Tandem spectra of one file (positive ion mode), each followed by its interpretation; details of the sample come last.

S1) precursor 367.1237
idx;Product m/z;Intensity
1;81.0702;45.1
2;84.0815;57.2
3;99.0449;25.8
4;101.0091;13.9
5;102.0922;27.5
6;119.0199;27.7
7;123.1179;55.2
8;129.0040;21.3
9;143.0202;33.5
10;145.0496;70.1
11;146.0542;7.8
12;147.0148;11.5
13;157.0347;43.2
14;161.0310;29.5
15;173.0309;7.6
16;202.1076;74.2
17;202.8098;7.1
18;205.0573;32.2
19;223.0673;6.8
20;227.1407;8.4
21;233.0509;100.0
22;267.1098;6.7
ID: Low-mass fragments fit 81.0702 C6H9+. No formula scored well. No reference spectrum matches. tR 491 s.

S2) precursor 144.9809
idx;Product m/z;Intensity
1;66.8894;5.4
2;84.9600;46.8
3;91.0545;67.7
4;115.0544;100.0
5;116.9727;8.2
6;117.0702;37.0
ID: Neutral losses: C2H4O2 to 84.9600. No formula scored well. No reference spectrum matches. tR 510 s.

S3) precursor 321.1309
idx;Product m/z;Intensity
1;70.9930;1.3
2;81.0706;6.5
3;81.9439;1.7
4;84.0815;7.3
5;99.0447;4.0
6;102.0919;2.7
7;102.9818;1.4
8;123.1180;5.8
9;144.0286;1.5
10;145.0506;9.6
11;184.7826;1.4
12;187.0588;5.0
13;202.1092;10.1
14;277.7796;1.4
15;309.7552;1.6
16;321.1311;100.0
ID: Low-mass fragments fit 102.0919 C5H12NO+, 99.0447 C5H7O2+, 81.0706 C6H9+. No formula scored well. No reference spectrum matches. tR 494 s.

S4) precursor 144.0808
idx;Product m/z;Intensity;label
1;64.9772;2.1;
2;71.0248;2.1;
3;78.9399;2.0;
4;84.9605;15.0;
5;88.9911;2.6;
6;110.9705;2.0;
7;117.0701;29.1;C9H9+ (HCN lost)
8;119.0821;2.5;
9;122.8468;2.5;
10;127.0554;20.9;C10H7+ (NH3 lost)
11;128.0627;3.9;C10H8+•
12;144.0809;100.0;C10H10N+ precursor
ID: Composition C10H10N+; not identified further. This scan alone may not settle the call. tR 443 s.

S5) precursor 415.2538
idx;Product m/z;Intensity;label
1;62.9125;9.9;
2;68.0048;8.8;
3;89.0605;100.0;C4H9O2+
4;133.0867;17.1;C6H13O3+
5;157.1779;9.7;
6;174.1834;9.0;
7;188.0554;10.0;
8;206.1586;10.8;
9;247.9345;9.3;
10;313.8102;10.2;
11;385.3315;11.6;
ID: [M+H]+ of C18H38O10, probably Nonaethylene glycol, OCCOCCOCCOCCOCCOCCOCCOCCOCCO. tR 440 s.
Possible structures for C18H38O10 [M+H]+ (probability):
  Nonaethylene glycol, OCCOCCOCCOCCOCCOCCOCCOCCOCCO (0.82)
  COCOCOCCCOCOCCCOCOCCCOCCOCCO (0.06)
  OCCOCCOCCOCC(COCCO)COCCOCCOCCO (0.03)
  none of these (0.09)

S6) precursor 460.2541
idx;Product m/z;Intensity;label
1;86.0500;4.1;
2;102.0916;100.0;C5H12NO+
3;119.8358;5.0;
4;123.1177;17.4;C9H15+
5;136.0320;4.3;
6;295.2980;4.5;
7;382.2400;5.0;
8;386.9915;4.5;
ID: Tentative composition C22H38NO9+. tR 429 s.

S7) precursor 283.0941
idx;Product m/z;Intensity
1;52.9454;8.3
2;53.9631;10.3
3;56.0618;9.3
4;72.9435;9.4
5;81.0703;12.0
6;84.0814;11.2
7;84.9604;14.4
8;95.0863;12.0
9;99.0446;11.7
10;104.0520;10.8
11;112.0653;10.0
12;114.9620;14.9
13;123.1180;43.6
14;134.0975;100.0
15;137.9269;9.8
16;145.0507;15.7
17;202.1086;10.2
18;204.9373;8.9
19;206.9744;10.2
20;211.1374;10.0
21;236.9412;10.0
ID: Low-mass fragments fit 145.0507 C7H5N4+, 99.0446 C5H7O2+, 84.0814 C5H10N+, 81.0703 C6H9+. No formula scored well. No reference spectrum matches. tR 483 s.

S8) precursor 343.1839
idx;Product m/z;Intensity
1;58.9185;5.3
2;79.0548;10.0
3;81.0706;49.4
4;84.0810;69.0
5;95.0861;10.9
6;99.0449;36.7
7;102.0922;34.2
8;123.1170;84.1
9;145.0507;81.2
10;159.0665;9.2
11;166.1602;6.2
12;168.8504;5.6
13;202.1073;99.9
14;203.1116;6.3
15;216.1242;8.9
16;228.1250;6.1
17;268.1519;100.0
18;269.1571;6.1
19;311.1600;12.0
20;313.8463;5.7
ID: Neutral losses: C2H5NO2 to 268.1519. Low-mass fragments fit 159.0665 C8H7N4+, 123.1170 C9H15+, 95.0861 C7H11+, 84.0810 C5H10N+, 81.0706 C6H9+, 79.0548 C6H7+. Ranked ion formulas (unconfirmed): C14H28N2NaO6+, score 0.08. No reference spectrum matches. tR 476 s.

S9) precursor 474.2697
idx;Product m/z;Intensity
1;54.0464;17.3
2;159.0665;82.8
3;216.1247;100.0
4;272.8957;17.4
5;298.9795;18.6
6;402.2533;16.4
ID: Tentative composition C23H40NO9+. This scan alone may not settle the call. tR 441 s.

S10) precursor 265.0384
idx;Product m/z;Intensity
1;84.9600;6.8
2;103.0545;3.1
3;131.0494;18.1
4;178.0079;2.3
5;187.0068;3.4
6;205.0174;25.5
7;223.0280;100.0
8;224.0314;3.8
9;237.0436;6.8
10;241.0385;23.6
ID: Neutral losses: C2H2O to 223.0280, C2H4O2 to 205.0174. Ranked ion formulas (unconfirmed): C9H13O7S+, score 0.08. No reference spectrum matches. tR 521 s.

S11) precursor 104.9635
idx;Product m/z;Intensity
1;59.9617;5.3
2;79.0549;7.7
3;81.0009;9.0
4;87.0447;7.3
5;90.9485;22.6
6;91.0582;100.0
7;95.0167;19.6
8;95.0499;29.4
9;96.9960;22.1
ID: No formula scored well. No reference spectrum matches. tR 4 s.

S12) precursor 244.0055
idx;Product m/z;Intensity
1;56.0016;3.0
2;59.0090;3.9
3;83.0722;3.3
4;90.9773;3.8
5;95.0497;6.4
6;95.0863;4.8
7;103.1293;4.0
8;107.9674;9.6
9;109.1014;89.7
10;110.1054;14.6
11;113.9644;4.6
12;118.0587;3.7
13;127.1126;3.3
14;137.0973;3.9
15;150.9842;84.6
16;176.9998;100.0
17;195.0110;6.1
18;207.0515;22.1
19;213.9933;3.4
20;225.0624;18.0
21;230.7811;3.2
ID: No formula scored well. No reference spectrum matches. tR 521 s.

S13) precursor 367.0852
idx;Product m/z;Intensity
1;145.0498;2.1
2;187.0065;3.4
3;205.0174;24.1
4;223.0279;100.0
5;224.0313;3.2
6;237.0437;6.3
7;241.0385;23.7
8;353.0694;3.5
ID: Ranked ion formulas (unconfirmed): C17H19O7S+, score 0.54. The first would be C17H18O7S as [M+H]+. Under C17H19O7S+: main product ions: 241.0385 C7H13O7S+, 237.0437 C8H13O6S+, 223.0279 C7H11O6S+, 205.0174 C7H9O5S+. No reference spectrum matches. tR 521 s.

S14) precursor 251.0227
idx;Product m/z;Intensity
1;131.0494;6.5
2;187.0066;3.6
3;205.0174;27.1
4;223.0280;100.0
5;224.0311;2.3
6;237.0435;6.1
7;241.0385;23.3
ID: Likely metal adduct ion. tR 521 s.

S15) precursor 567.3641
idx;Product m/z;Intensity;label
1;72.0541;5.8;
2;123.1178;21.0;C9H15+
3;137.0570;4.9;
4;166.1604;5.0;C11H20N+
5;202.1077;100.0;C9H16NO4+
6;219.0868;6.2;C9H15O6+
7;228.1243;8.8;C11H18NO4+
8;264.2900;5.3;
9;265.8323;5.0;
10;284.1873;9.6;
11;324.2183;8.6;C18H30NO4+
12;485.2866;60.4;C24H41N2O8+ (C6H10 lost)
13;567.3687;31.1;C30H51N2O8+ precursor
ID: C30H51N2O8+; most likely C30H50N2O8 as [M+H]+. No structure assigned. tR 468 s.

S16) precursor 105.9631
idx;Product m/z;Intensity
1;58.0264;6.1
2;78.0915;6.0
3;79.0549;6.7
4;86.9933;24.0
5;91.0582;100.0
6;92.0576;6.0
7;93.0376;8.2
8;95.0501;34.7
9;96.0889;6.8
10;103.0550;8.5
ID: No formula scored well. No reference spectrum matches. tR 35 s.

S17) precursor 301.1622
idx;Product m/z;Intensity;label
1;81.0704;2.5;
2;84.0814;2.7;
3;99.0446;2.1;
4;123.1177;3.0;
5;145.0507;6.3;C6H9O4+
6;179.0167;2.1;
7;202.1080;2.1;
8;245.0467;10.2;
9;269.1360;100.0;C12H22NaO5+ (CH4O lost)
10;270.1413;2.1;
ID: Tentative composition C13H26NaO6+. tR 495 s.
Possible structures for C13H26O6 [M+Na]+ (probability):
  2-(hexoxymethyl)-6-methoxyoxane-3,4,5-triol, CCCCCCOCC1OC(OC)C(O)C(O)C1O (0.17)
  none of these (0.83)

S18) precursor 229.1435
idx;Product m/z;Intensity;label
1;81.0702;19.4;C6H9+
2;83.0861;6.0;C6H11+
3;84.9603;2.4;
4;85.0654;2.3;
5;91.0545;11.6;C7H7+
6;93.0705;3.7;
7;95.0863;8.7;C7H11+
8;107.0865;7.1;C8H11+
9;109.1014;100.0;C8H13+
10;119.0866;7.1;C9H11+
11;156.1664;2.0;
ID: C12H21O4+; most likely C12H20O4 as [M+H]+. No structure assigned. tR 494 s.

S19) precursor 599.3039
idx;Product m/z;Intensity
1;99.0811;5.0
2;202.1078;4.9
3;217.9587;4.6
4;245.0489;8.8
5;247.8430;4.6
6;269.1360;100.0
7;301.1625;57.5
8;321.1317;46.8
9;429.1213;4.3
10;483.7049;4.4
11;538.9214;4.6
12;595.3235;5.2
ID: Low-mass fragments fit 99.0811 C6H11O+. No formula scored well. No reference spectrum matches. tR 493 s.

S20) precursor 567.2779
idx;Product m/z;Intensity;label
1;184.9759;5.5;
2;226.9531;5.5;
3;269.1364;100.0;C12H22NaO5+
4;321.1309;64.4;C15H22NaO6+
5;482.2988;6.6;
ID: Tentative composition C27H44NaO11+. tR 493 s.

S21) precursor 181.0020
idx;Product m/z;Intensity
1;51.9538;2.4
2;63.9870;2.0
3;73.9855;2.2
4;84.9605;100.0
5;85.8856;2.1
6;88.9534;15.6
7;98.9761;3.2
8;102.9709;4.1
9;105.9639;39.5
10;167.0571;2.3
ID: Likely inorganic or metal-containing ion. tR 31 s.

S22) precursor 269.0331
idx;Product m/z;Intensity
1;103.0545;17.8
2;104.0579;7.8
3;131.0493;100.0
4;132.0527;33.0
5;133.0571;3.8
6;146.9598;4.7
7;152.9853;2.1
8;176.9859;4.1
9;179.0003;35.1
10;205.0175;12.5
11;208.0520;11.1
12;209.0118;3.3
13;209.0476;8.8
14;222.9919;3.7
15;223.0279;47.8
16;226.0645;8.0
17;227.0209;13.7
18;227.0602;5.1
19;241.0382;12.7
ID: Likely calcium adduct ion: CaC11H12NO3Na+. tR 522 s.

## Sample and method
MS platform: Thermo Fusion
Run details: material: metabolite standards; run type: standard
Dataset: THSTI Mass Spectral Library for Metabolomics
